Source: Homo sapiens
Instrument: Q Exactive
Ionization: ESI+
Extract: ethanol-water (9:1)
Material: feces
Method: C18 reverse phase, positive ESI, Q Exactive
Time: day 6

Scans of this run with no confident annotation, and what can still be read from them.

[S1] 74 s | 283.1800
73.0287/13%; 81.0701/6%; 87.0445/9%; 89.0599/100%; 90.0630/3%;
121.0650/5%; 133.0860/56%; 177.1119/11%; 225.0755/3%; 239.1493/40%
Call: By mass alone: 89.0599 C4H9O2+, 81.0701 C6H9+, 73.0287 C3H5O2+. Commonly read as 89.0599 (polyethylene glycol unit), though other structures fit.

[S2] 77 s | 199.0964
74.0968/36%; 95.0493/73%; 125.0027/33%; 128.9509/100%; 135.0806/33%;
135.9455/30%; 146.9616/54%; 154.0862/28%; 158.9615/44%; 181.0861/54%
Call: Composition C10H15O4+; not identified further. A better scan would help confirm this. Some main peaks are unassigned, so the spectrum may be mixed.

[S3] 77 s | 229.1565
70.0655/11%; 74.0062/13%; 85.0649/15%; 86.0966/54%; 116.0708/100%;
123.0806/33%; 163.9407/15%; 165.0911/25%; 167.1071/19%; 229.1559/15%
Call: C11H21N2O3+; most likely C11H20N2O3 as [M+H]+. No structure assigned. A better scan would help confirm this.
Peak formulas, by exact mass: 229.1559: C11H21N2O3+ precursor | 167.1071: C10H15O2+ (loss of CH6N2O) | 165.0911: C10H13O2+ (loss of CH8N2O) | 123.0806: C8H11O+ | 116.0708: C5H10NO2+ | 86.0966: C5H12N+ | 85.0649: C5H9O+ | 70.0655: C4H8N+
Candidates for C11H20N2O3 [M+H]+, with the chance of each: Leucylproline, CC(C)CC(N)C(=O)N1CCCC1C(=O)O (7%) | H-Ile-Pro-OH, CCC(C)C(N)C(=O)N1CCCC1C(=O)O (4%) | something else (89%)

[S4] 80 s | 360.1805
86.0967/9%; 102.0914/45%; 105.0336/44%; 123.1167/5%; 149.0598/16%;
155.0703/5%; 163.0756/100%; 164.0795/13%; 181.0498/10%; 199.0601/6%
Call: Ion formula probably C20H26NO5+.
Peak formulas, by exact mass: 199.0601: C9H11O5+ | 181.0498: C9H9O4+ | 163.0756: C10H11O2+ | 155.0703: C8H11O3+ | 149.0598: C9H9O2+ | 123.1167: C9H15+ | 105.0336: C7H5O+

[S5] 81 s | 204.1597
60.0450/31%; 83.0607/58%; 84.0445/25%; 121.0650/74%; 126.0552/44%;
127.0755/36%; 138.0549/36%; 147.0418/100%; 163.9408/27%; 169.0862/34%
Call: Ion formula probably C10H22NO3+. A better scan would help confirm this. Some main peaks are unassigned, so the spectrum may be mixed.

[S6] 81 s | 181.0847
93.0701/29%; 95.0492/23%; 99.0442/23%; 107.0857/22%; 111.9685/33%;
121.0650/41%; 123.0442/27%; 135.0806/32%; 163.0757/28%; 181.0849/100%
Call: Composition C10H13O3+; not identified further. A better scan would help confirm this.
Peak formulas, by exact mass: 181.0849: C10H13O3+ precursor | 163.0757: C10H11O2+ (loss of H2O) | 135.0806: C9H11O+ (loss of CH2O2) | 123.0442: C7H7O2+ (loss of C3H6O) | 121.0650: C8H9O+ (loss of C2H4O2) | 107.0857: C8H11+ (loss of C2H2O3) | 99.0442: C5H7O2+ (loss of C5H6O) | 95.0492: C6H7O+ (loss of C4H6O2) | 93.0701: C7H9+ (loss of C3H4O3)

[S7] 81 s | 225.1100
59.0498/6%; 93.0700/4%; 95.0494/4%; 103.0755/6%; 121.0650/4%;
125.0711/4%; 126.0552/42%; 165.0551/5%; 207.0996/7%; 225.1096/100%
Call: Ion formula probably C10H18NaO4+. A better scan would help confirm this.

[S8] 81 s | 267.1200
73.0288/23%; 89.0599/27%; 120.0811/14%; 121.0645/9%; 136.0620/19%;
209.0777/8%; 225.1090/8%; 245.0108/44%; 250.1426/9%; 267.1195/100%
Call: Mass differences fit C2H2O to 225.1090. By mass alone: 120.0811 C8H10N+, 89.0599 C4H9O2+, 73.0288 C3H5O2+. Commonly read as 120.0811 (phenylalanine immonium), 89.0599 (polyethylene glycol unit), though other structures fit.

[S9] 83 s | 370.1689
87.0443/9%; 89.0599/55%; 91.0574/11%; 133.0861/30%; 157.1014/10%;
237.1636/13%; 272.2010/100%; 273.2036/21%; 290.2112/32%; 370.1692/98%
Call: Ion formula probably C14H28NO10+. A better scan would help confirm this.

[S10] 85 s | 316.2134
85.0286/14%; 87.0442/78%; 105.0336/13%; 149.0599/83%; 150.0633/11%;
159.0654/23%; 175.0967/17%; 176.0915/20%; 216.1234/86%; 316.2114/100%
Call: C16H30NO5+; most likely C16H29NO5 as [M+H]+. No structure assigned. A better scan would help confirm this.
Peak formulas, by exact mass: 316.2114: C16H30NO5+ precursor | 216.1234: C10H18NO4+ | 176.0915: C7H14NO4+ | 175.0967: C8H15O4+ | 159.0654: C7H11O4+ | 149.0599: C9H9O2+ | 105.0336: C7H5O+ | 87.0442: C4H7O2+ | 85.0286: C4H5O2+
Candidates for C16H29NO5 [M+H]+, with the chance of each: COC(=O)CCC(=O)OCCN1C(C)(C)CC(O)CC1(C)C (40%) | C=C(CC(=O)OC)OOCCN1C(C)(C)CC(O)CC1(C)C (5%) | COC(=O)CCC(=O)OCCN1C(C)(C)CCC(O)C1(C)C (3%) | something else (52%)

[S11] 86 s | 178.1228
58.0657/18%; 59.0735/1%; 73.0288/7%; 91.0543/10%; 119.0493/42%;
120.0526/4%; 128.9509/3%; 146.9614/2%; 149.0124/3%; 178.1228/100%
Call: C11H16NO+; most likely C11H16NO as [M]+. No structure assigned.
Peak formulas, by exact mass: 178.1228: C11H16NO+ precursor | 119.0493: C8H7O+ (loss of C3H9N) | 91.0543: C7H7+ (loss of C4H9NO) | 58.0657: C3H8N+
Candidates for C11H16NO [M]+, with the chance of each: trimethyl(phenacyl)azanium, C[N+](C)(C)CC(=O)c1ccccc1 (52%) | something else (48%)

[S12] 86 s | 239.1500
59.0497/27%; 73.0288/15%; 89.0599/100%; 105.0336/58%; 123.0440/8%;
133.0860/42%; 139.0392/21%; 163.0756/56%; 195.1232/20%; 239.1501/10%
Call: [M+H]+ of C10H22O6; probably pentaethylene glycol, OCCOCCOCCOCCOCCO or a near isomer. Class: Organooxygen compounds.
Peak formulas, by exact mass: 239.1501: C10H23O6+ precursor | 195.1232: C8H19O5+ (loss of C2H4O) | 133.0860: C6H13O3+ | 123.0440: C7H7O2+ | 105.0336: C7H5O+ | 89.0599: C4H9O2+ | 73.0288: C3H5O2+ | 59.0497: C3H7O+
Candidates for C10H22O6 [M+H]+, with the chance of each: pentaethylene glycol, OCCOCCOCCOCCOCCO (44%) | something else (56%)

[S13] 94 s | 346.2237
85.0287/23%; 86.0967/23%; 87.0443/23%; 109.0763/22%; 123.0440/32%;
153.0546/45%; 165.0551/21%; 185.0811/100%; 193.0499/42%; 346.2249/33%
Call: Ion formula probably C17H32NO6+. A better scan would help confirm this.
Peak formulas, by exact mass: 346.2249: C17H32NO6+ precursor | 185.0811: C9H13O4+ | 165.0551: C9H9O3+ | 153.0546: C8H9O3+ | 123.0440: C7H7O2+ | 87.0443: C4H7O2+ | 85.0287: C4H5O2+

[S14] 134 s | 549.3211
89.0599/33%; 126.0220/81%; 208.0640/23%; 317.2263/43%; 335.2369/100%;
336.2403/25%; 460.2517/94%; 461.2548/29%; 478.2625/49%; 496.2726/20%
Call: Ion formula probably C26H49N2O8S+. Another ion of the same compound would help confirm this.
Peak formulas, by exact mass: 496.2726: C26H42NO6S+ (loss of 2 H2O + NH3) | 478.2625: C26H40NO5S+ (loss of H9NO3) | 460.2517: C26H38NO4S+ (loss of H11NO4) | 317.2263: C16H33N2O2S+ | 208.0640: C7H14NO4S+ | 126.0220: C2H8NO3S+ | 89.0599: C4H9O2+

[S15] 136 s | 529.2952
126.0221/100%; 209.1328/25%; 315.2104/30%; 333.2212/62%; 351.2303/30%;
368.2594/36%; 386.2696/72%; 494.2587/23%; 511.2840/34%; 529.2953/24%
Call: C26H45N2O7S+; most likely C26H44N2O7S as [M+H]+. No structure assigned. Class: Steroids and steroid derivatives.
Peak formulas, by exact mass: 529.2953: C26H45N2O7S+ precursor | 511.2840: C26H43N2O6S+ (loss of H2O) | 494.2587: C26H40NO6S+ (loss of H2O + NH3) | 386.2696: C24H36NO3+ | 368.2594: C24H34NO2+ | 126.0221: C2H8NO3S+
